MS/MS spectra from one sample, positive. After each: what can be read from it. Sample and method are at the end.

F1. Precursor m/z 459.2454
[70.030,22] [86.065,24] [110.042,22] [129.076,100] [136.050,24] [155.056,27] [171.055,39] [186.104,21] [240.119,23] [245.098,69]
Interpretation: Formula: undetermined. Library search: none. Elutes at 2.3 min.

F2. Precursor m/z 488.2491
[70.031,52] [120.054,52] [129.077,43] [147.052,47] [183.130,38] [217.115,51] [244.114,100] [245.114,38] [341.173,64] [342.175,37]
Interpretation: Formula: undetermined. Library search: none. Elutes at 2.3 min.

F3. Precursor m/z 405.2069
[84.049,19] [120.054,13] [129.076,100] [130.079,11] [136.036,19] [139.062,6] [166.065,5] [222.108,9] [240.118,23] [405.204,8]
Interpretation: Reads as magnesium adduct ion (MgC14H34N2O8Na+). Elutes at 2.3 min.

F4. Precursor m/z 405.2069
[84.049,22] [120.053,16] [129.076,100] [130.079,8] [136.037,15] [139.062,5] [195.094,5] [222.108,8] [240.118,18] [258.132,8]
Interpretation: Reads as magnesium adduct ion (MgC14H34N2O8Na+). Elutes at 2.4 min.

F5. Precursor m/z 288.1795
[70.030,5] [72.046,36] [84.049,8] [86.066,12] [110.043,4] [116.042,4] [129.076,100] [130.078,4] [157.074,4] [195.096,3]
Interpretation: Reads as magnesium adduct ion (MgC13H28O5+). Elutes at 2.4 min.

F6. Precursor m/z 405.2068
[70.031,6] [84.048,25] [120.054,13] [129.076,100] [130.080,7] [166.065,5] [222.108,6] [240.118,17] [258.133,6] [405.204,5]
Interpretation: Reads as magnesium adduct ion (MgC14H34N2O8Na+). Elutes at 2.4 min.

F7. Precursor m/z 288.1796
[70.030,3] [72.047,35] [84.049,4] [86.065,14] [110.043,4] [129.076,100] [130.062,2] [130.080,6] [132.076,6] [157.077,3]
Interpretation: Reads as magnesium adduct ion (MgC13H28O5+). Elutes at 2.4 min.

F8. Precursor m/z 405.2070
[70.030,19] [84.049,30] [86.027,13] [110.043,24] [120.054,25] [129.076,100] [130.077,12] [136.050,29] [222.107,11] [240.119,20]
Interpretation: Fragments with one fitting formula: 136.050 C6H6N3O+. Formula: undetermined. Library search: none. Elutes at 2.4 min.

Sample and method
Sample origin: Staphylococcus sp.
Mass spectrometer: impact HD
Medium: TSB
Setting: human skin isolate
Material: culture extract of skin isolate
Extract: SPE HLB, 100% MeOH elution
Study: Human Skin Microbiome Isolates
Repository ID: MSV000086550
